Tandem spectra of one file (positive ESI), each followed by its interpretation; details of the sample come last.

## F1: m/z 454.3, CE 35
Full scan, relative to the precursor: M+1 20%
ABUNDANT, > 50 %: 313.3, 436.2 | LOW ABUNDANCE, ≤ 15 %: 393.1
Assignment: Ion formula probably C21H45NO7P+. This spectrum alone may not be enough to confirm it. Elutes at 2543 s.

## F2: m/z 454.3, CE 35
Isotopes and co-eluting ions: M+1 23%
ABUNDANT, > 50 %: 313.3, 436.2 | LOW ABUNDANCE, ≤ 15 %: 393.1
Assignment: Ion formula probably C21H45NO7P+. This spectrum alone may not be enough to confirm it. Elutes at 2544 s.

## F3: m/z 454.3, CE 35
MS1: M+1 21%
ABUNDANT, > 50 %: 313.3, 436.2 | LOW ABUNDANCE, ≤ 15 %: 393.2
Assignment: Ion formula probably C21H45NO7P+. This spectrum alone may not be enough to confirm it. Elutes at 2545 s.

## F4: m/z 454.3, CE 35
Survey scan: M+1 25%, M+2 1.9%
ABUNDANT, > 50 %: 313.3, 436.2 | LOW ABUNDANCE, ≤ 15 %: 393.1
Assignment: Ion formula probably C21H45NO7P+. This spectrum alone may not be enough to confirm it. Elutes at 2547 s.

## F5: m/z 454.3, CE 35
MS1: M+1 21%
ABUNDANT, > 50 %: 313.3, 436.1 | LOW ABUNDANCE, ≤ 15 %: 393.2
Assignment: Ion formula probably C21H45NO7P+. This spectrum alone may not be enough to confirm it. Elutes at 2549 s.

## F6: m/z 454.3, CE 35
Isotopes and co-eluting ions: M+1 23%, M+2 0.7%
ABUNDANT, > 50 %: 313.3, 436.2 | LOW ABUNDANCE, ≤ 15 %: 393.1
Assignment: Ion formula probably C21H45NO7P+. This spectrum alone may not be enough to confirm it. Elutes at 2555 s.

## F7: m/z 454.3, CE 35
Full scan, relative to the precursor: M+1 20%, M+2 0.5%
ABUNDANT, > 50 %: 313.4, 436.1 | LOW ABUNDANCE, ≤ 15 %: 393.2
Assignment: Ion formula probably C21H45NO7P+. This spectrum alone may not be enough to confirm it. Elutes at 2557 s.

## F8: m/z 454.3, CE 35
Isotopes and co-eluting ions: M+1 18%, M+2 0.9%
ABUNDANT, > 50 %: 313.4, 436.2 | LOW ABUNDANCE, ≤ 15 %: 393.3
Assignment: Ion formula probably C21H45NO7P+. This spectrum alone may not be enough to confirm it. Elutes at 2559 s.

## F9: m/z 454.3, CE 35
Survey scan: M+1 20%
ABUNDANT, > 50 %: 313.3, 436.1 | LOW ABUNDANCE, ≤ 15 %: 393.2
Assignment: Ion formula probably C21H45NO7P+. This spectrum alone may not be enough to confirm it. Elutes at 2561 s.

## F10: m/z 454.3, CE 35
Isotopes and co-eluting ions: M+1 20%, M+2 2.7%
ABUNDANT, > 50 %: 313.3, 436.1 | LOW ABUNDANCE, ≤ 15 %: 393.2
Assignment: Ion formula probably C21H45NO7P+. This spectrum alone may not be enough to confirm it. Elutes at 2562 s.

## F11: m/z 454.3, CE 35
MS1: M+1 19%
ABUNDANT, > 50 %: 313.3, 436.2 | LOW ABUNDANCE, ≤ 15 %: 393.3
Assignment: Ion formula probably C21H45NO7P+. This spectrum alone may not be enough to confirm it. Elutes at 2567 s.

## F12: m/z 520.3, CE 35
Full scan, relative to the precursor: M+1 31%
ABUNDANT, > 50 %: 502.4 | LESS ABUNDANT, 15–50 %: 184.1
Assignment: Ion formula probably C26H51NO7P+. This spectrum alone may not be enough to confirm it. Elutes at 2584 s.

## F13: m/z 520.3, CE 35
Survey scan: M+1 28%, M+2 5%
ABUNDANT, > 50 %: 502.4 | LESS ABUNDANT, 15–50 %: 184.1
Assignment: Ion formula probably C26H51NO7P+. This spectrum alone may not be enough to confirm it. Elutes at 2591 s.

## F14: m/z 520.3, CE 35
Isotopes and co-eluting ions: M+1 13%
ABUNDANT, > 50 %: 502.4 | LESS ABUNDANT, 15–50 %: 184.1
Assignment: Ion formula probably C26H51NO7P+. This spectrum alone may not be enough to confirm it. Elutes at 2593 s.

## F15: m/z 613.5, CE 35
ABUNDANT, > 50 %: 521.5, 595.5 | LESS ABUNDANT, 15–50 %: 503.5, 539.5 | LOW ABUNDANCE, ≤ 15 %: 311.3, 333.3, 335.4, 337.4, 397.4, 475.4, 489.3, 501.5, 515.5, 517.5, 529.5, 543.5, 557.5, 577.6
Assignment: Ion formula probably C39H65O5+. This spectrum alone may not be enough to confirm it. The spectrum may be mixed. Elutes at 2593 s.

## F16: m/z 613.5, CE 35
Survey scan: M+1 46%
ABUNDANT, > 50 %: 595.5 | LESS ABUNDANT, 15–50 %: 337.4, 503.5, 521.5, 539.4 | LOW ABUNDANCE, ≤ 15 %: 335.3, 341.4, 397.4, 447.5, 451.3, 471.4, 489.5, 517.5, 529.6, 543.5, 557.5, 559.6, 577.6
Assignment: Ion formula probably C39H65O5+. This spectrum alone may not be enough to confirm it. Elutes at 2595 s.

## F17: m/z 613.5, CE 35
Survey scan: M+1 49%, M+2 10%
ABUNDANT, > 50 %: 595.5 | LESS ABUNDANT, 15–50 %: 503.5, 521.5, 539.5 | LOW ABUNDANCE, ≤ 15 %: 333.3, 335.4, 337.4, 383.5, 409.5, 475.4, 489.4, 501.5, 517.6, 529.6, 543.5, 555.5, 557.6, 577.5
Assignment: Ion formula probably C39H65O5+. This spectrum alone may not be enough to confirm it. Elutes at 2596 s.

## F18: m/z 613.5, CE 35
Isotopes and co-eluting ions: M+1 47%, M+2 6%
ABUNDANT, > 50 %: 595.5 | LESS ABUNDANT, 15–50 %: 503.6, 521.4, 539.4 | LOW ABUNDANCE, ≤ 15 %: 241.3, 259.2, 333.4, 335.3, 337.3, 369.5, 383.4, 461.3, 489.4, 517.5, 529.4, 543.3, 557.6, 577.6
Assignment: Ion formula probably C39H65O5+. This spectrum alone may not be enough to confirm it. Elutes at 2598 s.

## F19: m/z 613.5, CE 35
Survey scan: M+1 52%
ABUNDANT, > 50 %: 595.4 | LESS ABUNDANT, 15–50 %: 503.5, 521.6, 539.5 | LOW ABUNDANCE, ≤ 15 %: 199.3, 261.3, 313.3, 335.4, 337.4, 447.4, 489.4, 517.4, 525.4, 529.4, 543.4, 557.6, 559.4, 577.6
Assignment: Ion formula probably C39H65O5+. This spectrum alone may not be enough to confirm it. Elutes at 2601 s.

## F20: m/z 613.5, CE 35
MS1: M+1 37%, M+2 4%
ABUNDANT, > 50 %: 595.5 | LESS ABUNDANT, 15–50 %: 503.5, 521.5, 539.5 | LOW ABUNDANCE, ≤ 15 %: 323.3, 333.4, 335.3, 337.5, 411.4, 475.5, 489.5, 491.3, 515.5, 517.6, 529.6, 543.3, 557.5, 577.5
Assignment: Ion formula probably C39H65O5+. This spectrum alone may not be enough to confirm it. Elutes at 2604 s.

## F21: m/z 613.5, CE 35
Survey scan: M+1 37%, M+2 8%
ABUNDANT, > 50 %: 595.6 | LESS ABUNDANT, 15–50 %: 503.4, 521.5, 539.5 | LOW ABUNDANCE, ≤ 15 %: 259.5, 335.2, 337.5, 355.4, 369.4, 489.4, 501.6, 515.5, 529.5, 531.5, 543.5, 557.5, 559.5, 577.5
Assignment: Ion formula probably C39H65O5+. This spectrum alone may not be enough to confirm it. Elutes at 2605 s.

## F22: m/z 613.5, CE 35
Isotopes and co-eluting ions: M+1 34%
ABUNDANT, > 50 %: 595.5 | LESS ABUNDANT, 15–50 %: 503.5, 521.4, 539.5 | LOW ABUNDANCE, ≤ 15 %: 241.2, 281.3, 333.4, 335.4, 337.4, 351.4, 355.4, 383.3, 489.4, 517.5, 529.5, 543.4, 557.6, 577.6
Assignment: Ion formula probably C39H65O5+. This spectrum alone may not be enough to confirm it. Elutes at 2607 s.

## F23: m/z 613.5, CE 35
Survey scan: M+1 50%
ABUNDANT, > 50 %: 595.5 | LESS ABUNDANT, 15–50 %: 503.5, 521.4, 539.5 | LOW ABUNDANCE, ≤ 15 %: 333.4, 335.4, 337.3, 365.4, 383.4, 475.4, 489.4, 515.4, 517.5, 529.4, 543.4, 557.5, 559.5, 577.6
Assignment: Ion formula probably C39H65O5+. This spectrum alone may not be enough to confirm it. Elutes at 2609 s.

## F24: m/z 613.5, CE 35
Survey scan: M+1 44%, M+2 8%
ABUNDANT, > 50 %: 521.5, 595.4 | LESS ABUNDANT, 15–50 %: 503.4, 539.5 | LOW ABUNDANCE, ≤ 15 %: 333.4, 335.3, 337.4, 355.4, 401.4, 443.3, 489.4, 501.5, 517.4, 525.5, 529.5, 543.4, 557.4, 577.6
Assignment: Ion formula probably C39H65O5+. This spectrum alone may not be enough to confirm it. Elutes at 2612 s.

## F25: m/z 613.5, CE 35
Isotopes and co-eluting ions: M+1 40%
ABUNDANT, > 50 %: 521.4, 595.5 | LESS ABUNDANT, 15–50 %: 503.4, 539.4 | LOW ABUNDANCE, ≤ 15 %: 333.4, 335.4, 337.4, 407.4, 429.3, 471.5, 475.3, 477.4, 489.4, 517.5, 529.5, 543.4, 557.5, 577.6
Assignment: Ion formula probably C39H65O5+. This spectrum alone may not be enough to confirm it. Elutes at 2615 s.

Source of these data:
Study: Comparison of leaf metabolites among spinach varieties 2
Accession: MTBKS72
